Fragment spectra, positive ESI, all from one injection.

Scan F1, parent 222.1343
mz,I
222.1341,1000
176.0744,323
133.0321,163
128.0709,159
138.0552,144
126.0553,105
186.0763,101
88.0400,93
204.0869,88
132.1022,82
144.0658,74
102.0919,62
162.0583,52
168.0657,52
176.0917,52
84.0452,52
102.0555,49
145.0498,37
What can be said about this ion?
Mass differences fit C2H6O to 176.0917. Fragments with one fitting formula: 132.1022 C6H14NO2+, 102.0919 C5H12NO+, 102.0555 C4H8NO2+, 88.0400 C3H6NO2+. Eluted at 0.3 min.

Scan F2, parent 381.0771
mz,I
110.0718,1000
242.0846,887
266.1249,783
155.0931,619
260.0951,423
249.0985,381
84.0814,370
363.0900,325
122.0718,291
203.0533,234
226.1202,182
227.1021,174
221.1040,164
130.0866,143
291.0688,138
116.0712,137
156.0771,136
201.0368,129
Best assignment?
Fragments with one fitting formula: 156.0771 C6H10N3O2+, 155.0931 C6H11N4O+, 130.0866 C6H12NO2+, 122.0718 C6H8N3+, 116.0712 C5H10NO2+, 110.0718 C5H8N3+, 84.0814 C5H10N+. Eluted at 0.4 min.

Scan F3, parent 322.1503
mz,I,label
322.1496,1000,precursor
245.0655,234,C10H13O7+ (C3H11NO lost)
155.0341,192,C7H7O4+
227.0553,173,C10H11O6+ (C3H13NO2 lost)
183.0288,154,
111.0446,128,C6H7O2+
304.1012,98,
217.0700,89,
133.0319,77,
113.0236,76,C5H5O3+
85.0292,70,C4H5O2+
84.0815,68,C5H10N+
263.0766,65,C10H15O8+ (C3H9N lost)
81.0342,63,C5H5O+
142.0499,63,C6H8NO3+
160.0608,57,C6H10NO4+
97.0288,56,C5H5O2+
286.0917,55,
What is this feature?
Ion formula probably C13H24NO8+. A better scan would help confirm this. (p = 0.71). Eluted at 0.4 min.

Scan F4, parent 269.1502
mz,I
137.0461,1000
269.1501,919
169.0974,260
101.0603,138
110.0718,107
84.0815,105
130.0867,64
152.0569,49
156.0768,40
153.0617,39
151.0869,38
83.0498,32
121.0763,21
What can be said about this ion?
Fragments with one fitting formula: 169.0974 C8H13N2O2+, 130.0867 C6H12NO2+, 110.0718 C5H8N3+, 101.0603 C5H9O2+, 84.0815 C5H10N+. Eluted at 0.4 min.

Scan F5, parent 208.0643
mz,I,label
162.0586,1000,C6H12NO2S+ (CH2O2 lost)
114.0554,821,C5H8NO2+ (C2H6O2S lost)
133.0321,429,C5H9O2S+ (C2H5NO2 lost)
88.0400,228,C3H6NO2+
208.0641,112,precursor
87.0270,51,C4H7S+
162.0946,36,
84.9604,30,
What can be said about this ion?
Likely 2-(carboxymethylamino)-4-methylsulfanylbutanoic acid, CSCCC(NCC(=O)O)C(=O)O (C7H13NO4S, [M+H]+). Likely class: Carboxylic acids and derivatives. (p = 0.74). Eluted at 0.4 min.
Structure candidates for C7H13NO4S [M+H]+, most likely first: 2-(carboxymethylamino)-4-methylsulfanylbutanoic acid, CSCCC(NCC(=O)O)C(=O)O (74%) | not listed (26%)

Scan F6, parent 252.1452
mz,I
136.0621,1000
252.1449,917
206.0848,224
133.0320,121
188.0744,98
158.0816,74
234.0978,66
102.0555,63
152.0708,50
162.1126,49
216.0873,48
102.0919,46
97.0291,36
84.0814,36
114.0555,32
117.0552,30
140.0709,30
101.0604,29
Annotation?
Fragments with one fitting formula: 136.0621 C5H6N5+, 102.0555 C4H8NO2+. Eluted at 0.3 min.

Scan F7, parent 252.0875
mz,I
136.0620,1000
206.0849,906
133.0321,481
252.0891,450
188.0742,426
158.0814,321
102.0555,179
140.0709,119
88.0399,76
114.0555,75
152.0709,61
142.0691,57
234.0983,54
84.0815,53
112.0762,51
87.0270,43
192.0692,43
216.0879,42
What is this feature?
Fragments with one fitting formula: 158.0814 C7H12NO3+, 152.0709 C8H10NO2+, 140.0709 C7H10NO2+, 136.0620 C5H6N5+, 114.0555 C5H8NO2+, 112.0762 C6H10NO+, 102.0555 C4H8NO2+, 88.0399 C3H6NO2+, 84.0815 C5H10N+. Eluted at 0.4 min.

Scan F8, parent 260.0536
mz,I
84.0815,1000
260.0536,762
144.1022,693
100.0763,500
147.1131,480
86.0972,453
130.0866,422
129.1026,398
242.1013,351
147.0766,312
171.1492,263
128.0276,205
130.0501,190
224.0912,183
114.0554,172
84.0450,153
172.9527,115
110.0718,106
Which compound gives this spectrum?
Fragments with one fitting formula: 130.0501 C5H8NO3+, 114.0554 C5H8NO2+, 110.0718 C5H8N3+, 100.0763 C5H10NO+, 84.0450 C4H6NO+. Eluted at 0.4 min.

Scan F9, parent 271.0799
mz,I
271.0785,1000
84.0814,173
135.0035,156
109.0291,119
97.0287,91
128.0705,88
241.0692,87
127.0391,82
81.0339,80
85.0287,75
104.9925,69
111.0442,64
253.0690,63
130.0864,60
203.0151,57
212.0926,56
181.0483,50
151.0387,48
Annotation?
Mass differences fit H2O to 253.0690, CH2O to 241.0692. Fragments with one fitting formula: 127.0391 C6H7O3+, 111.0442 C6H7O2+, 109.0291 C6H5O2+, 97.0287 C5H5O2+, 85.0287 C4H5O2+, 84.0814 C5H10N+, 81.0339 C5H5O+. Eluted at 0.4 min.

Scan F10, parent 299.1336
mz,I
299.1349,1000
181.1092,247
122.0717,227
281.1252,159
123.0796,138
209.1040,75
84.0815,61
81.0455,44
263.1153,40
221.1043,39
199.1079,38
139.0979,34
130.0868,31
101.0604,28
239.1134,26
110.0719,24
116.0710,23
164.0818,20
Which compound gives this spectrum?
Mass differences fit C2H4O2 to 239.1134. Fragments with one fitting formula: 164.0818 C8H10N3O+, 139.0979 C6H11N4+, 130.0868 C6H12NO2+, 122.0717 C6H8N3+, 116.0710 C5H10NO2+, 110.0719 C5H8N3+, 101.0604 C5H9O2+, 84.0815 C5H10N+, 81.0455 C4H5N2+. Eluted at 0.4 min.

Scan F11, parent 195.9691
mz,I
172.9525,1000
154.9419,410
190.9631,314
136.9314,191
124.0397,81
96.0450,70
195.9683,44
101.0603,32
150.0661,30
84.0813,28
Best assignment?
Likely inorganic or metal-containing ion. (p = 0.80). Eluted at 0.4 min.

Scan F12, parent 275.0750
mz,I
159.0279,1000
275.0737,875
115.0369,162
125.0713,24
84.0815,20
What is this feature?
Tentative formulas, best first: C10H12N4NaO4+, score 0.10. Eluted at 0.5 min.

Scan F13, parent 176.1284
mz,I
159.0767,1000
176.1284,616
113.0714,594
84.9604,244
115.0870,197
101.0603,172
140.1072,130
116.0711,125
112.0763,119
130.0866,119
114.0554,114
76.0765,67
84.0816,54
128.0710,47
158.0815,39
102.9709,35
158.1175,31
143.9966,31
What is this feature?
Ion formula C8H18NO3+; adduct and structure open. A better scan would help confirm this. Some main peaks are unassigned, so the spectrum may be mixed. Eluted at 0.4 min.

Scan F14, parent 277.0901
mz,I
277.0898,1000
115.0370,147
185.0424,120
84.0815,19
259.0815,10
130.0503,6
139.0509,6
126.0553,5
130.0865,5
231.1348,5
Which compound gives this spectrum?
Mass differences fit C6H10O5 to 115.0370. Fragments with one fitting formula: 84.0815 C5H10N+. Eluted at 0.5 min.

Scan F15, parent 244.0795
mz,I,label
244.0801,1000,precursor
112.0510,329,
226.0690,171,C8H13NNaO5+ (H2O lost)
84.0815,78,C5H10N+
152.0708,70,C8H10NO2+ (H5NaO4 lost)
203.0530,53,C6H12NaO6+ (C2H3N lost)
116.0710,30,C5H10NO2+
144.0479,29,
166.0495,28,C8H8NO3+ (H7NaO3 lost)
129.1024,24,
226.1222,24,
227.1028,22,
100.0763,21,C5H10NO+
146.0927,18,
147.1131,18,
114.0917,16,C6H12NO+
101.0603,16,C5H9O2+
134.0603,15,C8H8NO+
Identity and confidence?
C8H15NNaO6+; most likely C8H15NO6 as [M+Na]+. No structure assigned. Likely class: Organooxygen compounds. (p = 0.98). Eluted at 0.4 min.
Structure candidates for C8H15NO6 [M+Na]+, most likely first: N-Acetyl-D-Mannosamine, CC(=O)NC(C=O)C(O)C(O)C(O)CO (29%) | N-acetylglucosamine, CC(=O)NC1C(O)OC(CO)C(O)C1O (8%) | not listed (63%)

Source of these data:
Sample origin: Mus musculus
Instrument: Q Exactive
Study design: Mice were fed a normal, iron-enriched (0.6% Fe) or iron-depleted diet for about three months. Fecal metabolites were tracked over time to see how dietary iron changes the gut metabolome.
Material: feces
Treatment: normal chow diet (control)
Extract: methanol-water (4:1)
Time: day 82
Health: healthy
Method: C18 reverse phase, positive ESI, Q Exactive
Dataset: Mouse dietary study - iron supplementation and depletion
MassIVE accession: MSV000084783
